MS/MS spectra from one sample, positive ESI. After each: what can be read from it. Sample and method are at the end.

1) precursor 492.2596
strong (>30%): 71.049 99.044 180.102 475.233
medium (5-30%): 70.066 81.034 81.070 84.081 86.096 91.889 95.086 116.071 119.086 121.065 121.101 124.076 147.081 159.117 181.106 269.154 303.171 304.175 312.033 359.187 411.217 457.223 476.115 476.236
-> Ion formula probably C26H38NO8+. Retention 3.4 min.
Peaks: 475.233 C26H35O8+ loss of NH3; 457.223 C26H33O7+ loss of H2O + NH3; 411.217 C25H31O5+ loss of CH7NO3; 359.187 C21H27O5+; 269.154 C18H21O2+; 180.102 C10H14NO2+; 159.117 C12H15+; 147.081 C10H11O+; 121.101 C9H13+; 121.065 C8H9O+; 119.086 C9H11+; 99.044 C5H7O2+; 95.086 C7H11+; 81.070 C6H9+; 81.034 C5H5O+; 71.049 C4H7O+

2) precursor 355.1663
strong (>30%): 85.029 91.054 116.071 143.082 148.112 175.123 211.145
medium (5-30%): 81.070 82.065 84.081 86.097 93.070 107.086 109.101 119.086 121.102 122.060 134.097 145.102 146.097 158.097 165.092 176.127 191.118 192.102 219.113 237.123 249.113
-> Small ions: 165.092 C10H13O2+, 158.097 C11H12N+, 148.112 C10H14N+, 146.097 C10H12N+, 145.102 C11H13+, 143.082 C6H11N2O2+, 134.097 C9H12N+, 122.060 C7H8NO+, 121.102 C9H13+, 119.086 C9H11+, 116.071 C5H10NO2+, 109.101 C8H13+, 107.086 C8H11+, 93.070 C7H9+, 91.054 C7H7+, 86.097 C5H12N+, 85.029 C4H5O2+, 84.081 C5H10N+, 82.065 C5H8N+, 81.070 C6H9+. Formula candidates: C20H23N2O4+ (score 0.35, explains 100%). Retention 3.4 min.

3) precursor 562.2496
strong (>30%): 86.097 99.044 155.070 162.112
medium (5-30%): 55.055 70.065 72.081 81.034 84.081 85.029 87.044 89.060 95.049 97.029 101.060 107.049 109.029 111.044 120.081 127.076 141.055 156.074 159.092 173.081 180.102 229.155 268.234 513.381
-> Ion formula probably C25H40NO13+. Retention 3.4 min.
Peaks: 180.102 C10H14NO2+; 173.081 C8H13O4+; 162.112 C7H16NO3+; 155.070 C8H11O3+; 141.055 C7H9O3+; 127.076 C7H11O2+; 120.081 C8H10N+; 111.044 C6H7O2+; 109.029 C6H5O2+; 107.049 C7H7O+; 101.060 C5H9O2+; 99.044 C5H7O2+; 97.029 C5H5O2+; 95.049 C6H7O+; 89.060 C4H9O2+; 87.044 C4H7O2+; 86.097 C5H12N+; 85.029 C4H5O2+; 84.081 C5H10N+; 81.034 C5H5O+; 72.081 C4H10N+; 70.065 C4H8N+; 55.055 C4H7+

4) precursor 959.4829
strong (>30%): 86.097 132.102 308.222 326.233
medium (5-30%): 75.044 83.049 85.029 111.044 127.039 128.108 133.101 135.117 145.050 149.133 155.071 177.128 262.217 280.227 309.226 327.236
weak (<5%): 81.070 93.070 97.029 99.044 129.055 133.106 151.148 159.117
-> Small ions: 155.071 C8H11O3+, 149.133 C11H17+, 145.050 C6H9O4+, 135.117 C10H15+, 133.101 C10H13+, 132.102 C6H14NO2+, 128.108 C7H14NO+, 127.039 C6H7O3+, 111.044 C6H7O2+, 86.097 C5H12N+, 85.029 C4H5O2+, 83.049 C5H7O+, 75.044 C3H7O2+. Retention 3.5 min.

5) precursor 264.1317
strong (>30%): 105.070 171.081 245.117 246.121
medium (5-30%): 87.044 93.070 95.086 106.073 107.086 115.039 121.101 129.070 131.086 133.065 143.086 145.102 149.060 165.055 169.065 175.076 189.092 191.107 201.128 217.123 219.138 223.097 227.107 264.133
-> Small ions: 115.039 C5H7O3+, 107.086 C8H11+, 105.070 C8H9+, 95.086 C7H11+, 93.070 C7H9+, 87.044 C4H7O2+. Retention 3.5 min.

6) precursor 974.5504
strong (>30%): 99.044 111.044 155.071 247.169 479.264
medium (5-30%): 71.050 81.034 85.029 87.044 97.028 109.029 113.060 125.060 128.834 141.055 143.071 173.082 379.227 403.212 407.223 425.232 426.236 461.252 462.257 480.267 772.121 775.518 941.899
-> Small ions: 173.082 C8H13O4+, 155.071 C8H11O3+, 143.071 C7H11O3+, 141.055 C7H9O3+, 125.060 C7H9O2+, 113.060 C6H9O2+, 111.044 C6H7O2+, 109.029 C6H5O2+, 99.044 C5H7O2+, 97.028 C5H5O2+, 87.044 C4H7O2+, 85.029 C4H5O2+, 81.034 C5H5O+, 71.050 C4H7O+. Retention 3.6 min.

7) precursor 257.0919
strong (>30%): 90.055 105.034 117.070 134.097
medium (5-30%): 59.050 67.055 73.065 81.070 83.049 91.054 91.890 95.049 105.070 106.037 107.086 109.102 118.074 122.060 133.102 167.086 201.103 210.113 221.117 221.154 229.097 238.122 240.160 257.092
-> Losses from the precursor: CO to 229.097. Formula candidates: C14H13N2O3+ (score 0.52, explains 86%). If right, neutral C14H12N2O3, [M+H]+. Assuming C14H13N2O3+: assigned ions: 229.097 C13H13N2O2+, 201.103 C12H13N2O+, 167.086 C13H11+, 122.060 C7H8NO+, 117.070 C9H9+, 105.070 C8H9+, 105.034 C7H5O+, 95.049 C6H7O+, 91.054 C7H7+, 83.049 C5H7O+, 81.070 C6H9+, 67.055 C5H7+, 59.050 C3H7O+. Retention 3.6 min.

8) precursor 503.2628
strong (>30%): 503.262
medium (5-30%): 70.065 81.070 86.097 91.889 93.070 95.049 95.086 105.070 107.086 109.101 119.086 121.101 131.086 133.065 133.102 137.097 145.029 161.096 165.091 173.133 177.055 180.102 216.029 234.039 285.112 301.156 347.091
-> Small ions: 173.133 C13H17+, 137.097 C9H13O+, 133.102 C10H13+, 131.086 C10H11+, 121.101 C9H13+, 119.086 C9H11+, 109.101 C8H13+, 107.086 C8H11+, 105.070 C8H9+, 95.086 C7H11+, 95.049 C6H7O+, 93.070 C7H9+, 86.097 C5H12N+, 81.070 C6H9+, 70.065 C4H8N+. Retention 3.6 min.

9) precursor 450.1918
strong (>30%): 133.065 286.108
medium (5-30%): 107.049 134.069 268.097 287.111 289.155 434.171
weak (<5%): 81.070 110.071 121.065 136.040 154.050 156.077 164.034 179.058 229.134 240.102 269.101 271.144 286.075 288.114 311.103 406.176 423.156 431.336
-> Small ions: 107.049 C7H7O+. Formula candidates: C18H32N3O8S+ (score 0.08, explains 95%). Retention 3.6 min.

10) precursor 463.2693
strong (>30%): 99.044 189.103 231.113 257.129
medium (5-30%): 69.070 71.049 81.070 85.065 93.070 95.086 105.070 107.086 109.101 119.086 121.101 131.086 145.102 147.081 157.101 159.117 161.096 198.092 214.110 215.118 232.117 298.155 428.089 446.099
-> Small ions: 159.117 C12H15+, 157.101 C12H13+, 145.102 C11H13+, 131.086 C10H11+, 121.101 C9H13+, 119.086 C9H11+, 109.101 C8H13+, 107.086 C8H11+, 105.070 C8H9+, 99.044 C5H7O2+, 95.086 C7H11+, 93.070 C7H9+, 85.065 C5H9O+, 81.070 C6H9+, 71.049 C4H7O+, 69.070 C5H9+. Retention 3.6 min.

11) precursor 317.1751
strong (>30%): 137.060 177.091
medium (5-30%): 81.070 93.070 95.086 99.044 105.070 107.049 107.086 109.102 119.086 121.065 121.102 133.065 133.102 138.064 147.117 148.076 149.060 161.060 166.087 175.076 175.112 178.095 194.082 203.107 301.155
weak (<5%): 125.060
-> Likely formula C19H24O4 ([M+H]+, ion C19H25O4+). Retention 3.6 min.
Peaks: 203.107 C13H15O2+; 177.091 C11H13O2+; 175.112 C12H15O+; 175.076 C11H11O2+; 161.060 C10H9O2+; 149.060 C9H9O2+; 147.117 C11H15+; 137.060 C8H9O2+; 133.102 C10H13+; 133.065 C9H9O+; 125.060 C7H9O2+; 121.102 C9H13+; 121.065 C8H9O+; 119.086 C9H11+; 109.102 C8H13+; 107.086 C8H11+; 107.049 C7H7O+; 105.070 C8H9+; 99.044 C5H7O2+; 95.086 C7H11+; 93.070 C7H9+; 81.070 C6H9+

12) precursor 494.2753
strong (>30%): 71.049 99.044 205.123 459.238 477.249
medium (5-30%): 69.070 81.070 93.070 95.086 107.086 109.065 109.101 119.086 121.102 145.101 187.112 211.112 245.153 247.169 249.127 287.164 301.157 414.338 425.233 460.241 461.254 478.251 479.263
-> Likely formula C26H36O8 ([M+NH4]+, ion C26H40NO8+). Retention 3.6 min.
Peaks: 477.249 C26H37O8+ loss of NH3; 459.238 C26H35O7+ loss of H2O + NH3; 287.164 C18H23O3+; 247.169 C16H23O2+; 245.153 C16H21O2+; 211.112 C15H15O+; 205.123 C13H17O2+; 187.112 C13H15O+; 145.101 C11H13+; 121.102 C9H13+; 119.086 C9H11+; 109.101 C8H13+; 109.065 C7H9O+; 107.086 C8H11+; 99.044 C5H7O2+; 95.086 C7H11+; 93.070 C7H9+; 81.070 C6H9+; 71.049 C4H7O+; 69.070 C5H9+

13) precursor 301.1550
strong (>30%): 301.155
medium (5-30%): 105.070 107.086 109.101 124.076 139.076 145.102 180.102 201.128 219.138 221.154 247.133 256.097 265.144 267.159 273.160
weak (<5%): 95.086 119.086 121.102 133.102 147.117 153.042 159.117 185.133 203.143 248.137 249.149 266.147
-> Ion formula C17H21N2O3+; adduct and structure open. A better scan would help confirm this. Retention 3.6 min.
Peaks: 301.155 precursor; 273.160 C16H21N2O2+ loss of CO; 256.097 C15H14NO3+ loss of C2H7N; 247.133 C15H19O3+ loss of C2H2N2; 219.138 C14H19O2+ loss of C3H2N2O; 203.143 C14H19O+ loss of C3H2N2O2; 201.128 C14H17O+; 185.133 C14H17+; 180.102 C10H14NO2+; 159.117 C12H15+; 153.042 C7H7NO3+•; 147.117 C11H15+; 145.102 C11H13+; 139.076 C8H11O2+; 133.102 C10H13+; 124.076 C7H10NO+; 121.102 C9H13+; 119.086 C9H11+; 109.101 C8H13+; 107.086 C8H11+; 105.070 C8H9+; 95.086 C7H11+

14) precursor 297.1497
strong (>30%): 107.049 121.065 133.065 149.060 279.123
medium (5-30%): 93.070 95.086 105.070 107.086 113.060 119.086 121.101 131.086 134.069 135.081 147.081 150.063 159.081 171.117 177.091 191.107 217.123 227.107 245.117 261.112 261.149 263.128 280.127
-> Small ions: 171.117 C13H15+, 135.081 C9H11O+, 131.086 C10H11+, 121.101 C9H13+, 121.065 C8H9O+, 119.086 C9H11+, 113.060 C6H9O2+, 107.086 C8H11+, 107.049 C7H7O+, 105.070 C8H9+, 95.086 C7H11+, 93.070 C7H9+. Formula candidates: C19H21O3+ (score 0.15, explains 73%). Retention 3.6 min.

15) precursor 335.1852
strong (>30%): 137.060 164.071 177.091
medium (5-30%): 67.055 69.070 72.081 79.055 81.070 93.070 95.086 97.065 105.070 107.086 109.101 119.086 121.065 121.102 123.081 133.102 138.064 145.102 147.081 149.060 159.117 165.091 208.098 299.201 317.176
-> Ion formula probably C19H27O5+. Retention 3.7 min.
Peaks: 317.176 C19H25O4+ loss of H2O; 177.091 C11H13O2+; 165.091 C10H13O2+; 159.117 C12H15+; 149.060 C9H9O2+; 147.081 C10H11O+; 145.102 C11H13+; 137.060 C8H9O2+; 133.102 C10H13+; 123.081 C8H11O+; 121.102 C9H13+; 121.065 C8H9O+; 119.086 C9H11+; 109.101 C8H13+; 107.086 C8H11+; 105.070 C8H9+; 97.065 C6H9O+; 95.086 C7H11+; 93.070 C7H9+; 81.070 C6H9+; 79.055 C6H7+; 69.070 C5H9+; 67.055 C5H7+

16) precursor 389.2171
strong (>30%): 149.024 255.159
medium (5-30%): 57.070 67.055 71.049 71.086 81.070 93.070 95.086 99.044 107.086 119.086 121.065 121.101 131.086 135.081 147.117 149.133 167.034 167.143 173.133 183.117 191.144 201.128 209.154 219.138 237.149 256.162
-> Likely formula C19H32O8 ([M+H]+, ion C19H33O8+). Retention 3.7 min.
Peaks: 255.159 C14H23O4+; 237.149 C14H21O3+; 209.154 C13H21O2+; 201.128 C14H17O+; 191.144 C13H19O+; 183.117 C14H15+; 173.133 C13H17+; 167.143 C11H19O+; 167.034 C8H7O4+; 149.133 C11H17+; 149.024 C8H5O3+; 147.117 C11H15+; 135.081 C9H11O+; 131.086 C10H11+; 121.101 C9H13+; 121.065 C8H9O+; 119.086 C9H11+; 107.086 C8H11+; 99.044 C5H7O2+; 95.086 C7H11+; 93.070 C7H9+; 81.070 C6H9+; 71.086 C5H11+; 71.049 C4H7O+; 67.055 C5H7+; 57.070 C4H9+

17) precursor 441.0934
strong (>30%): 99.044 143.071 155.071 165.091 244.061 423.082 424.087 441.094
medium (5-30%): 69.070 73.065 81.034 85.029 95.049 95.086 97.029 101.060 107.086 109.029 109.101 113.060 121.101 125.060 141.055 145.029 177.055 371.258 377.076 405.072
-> Losses from the precursor: 2 H2O to 405.072. Formula candidates: C21H17N2O9+ (score 0.89, explains 91%). Assuming C21H17N2O9+: fragments: 423.082 C21H15N2O8+, 405.072 C21H13N2O7+, 244.061 C13H10NO4+, 177.055 C10H9O3+, 145.029 C9H5O2+, 141.055 C7H9O3+, 125.060 C7H9O2+, 113.060 C6H9O2+, 109.029 C6H5O2+, 101.060 C5H9O2+, 99.044 C5H7O2+, 97.029 C5H5O2+, 95.049 C6H7O+, 85.029 C4H5O2+, 81.034 C5H5O+, 69.070 C5H9+. Retention 3.8 min.

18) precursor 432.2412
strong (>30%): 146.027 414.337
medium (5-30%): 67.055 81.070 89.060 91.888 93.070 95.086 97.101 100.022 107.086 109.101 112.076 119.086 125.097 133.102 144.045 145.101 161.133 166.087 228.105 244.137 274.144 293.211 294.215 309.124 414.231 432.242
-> Likely formula C21H37NO6S ([M+H]+, ion C21H38NO6S+). Retention 3.8 min.
Peaks: 432.242 precursor; 414.231 C21H36NO5S+ loss of H2O; 293.211 C18H29O3+; 244.137 C12H22NO2S+; 228.105 C11H18NO2S+; 166.087 C9H12NO2+; 161.133 C12H17+; 146.027 C5H8NO2S+; 145.101 C11H13+; 144.045 C9H6NO+; 133.102 C10H13+; 125.097 C8H13O+; 119.086 C9H11+; 112.076 C6H10NO+; 109.101 C8H13+; 107.086 C8H11+; 100.022 C4H6NS+; 97.101 C7H13+; 95.086 C7H11+; 93.070 C7H9+; 81.070 C6H9+; 67.055 C5H7+

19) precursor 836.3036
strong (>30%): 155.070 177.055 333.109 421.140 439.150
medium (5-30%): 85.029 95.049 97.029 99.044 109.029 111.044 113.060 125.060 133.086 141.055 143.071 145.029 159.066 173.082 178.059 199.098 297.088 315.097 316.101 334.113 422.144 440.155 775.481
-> Small ions: 173.082 C8H13O4+, 159.066 C7H11O4+, 155.070 C8H11O3+, 143.071 C7H11O3+, 141.055 C7H9O3+, 133.086 C6H13O3+, 125.060 C7H9O2+, 113.060 C6H9O2+, 111.044 C6H7O2+, 109.029 C6H5O2+, 99.044 C5H7O2+, 97.029 C5H5O2+, 95.049 C6H7O+, 85.029 C4H5O2+. Retention 3.8 min.

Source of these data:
Species: Homo sapiens
MS platform: Q Exactive
Preparation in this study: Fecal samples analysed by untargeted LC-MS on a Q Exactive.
Material: feces
Clinical group: inflammatory bowel disease
Dataset: IBD Stool Samples Metabolomics
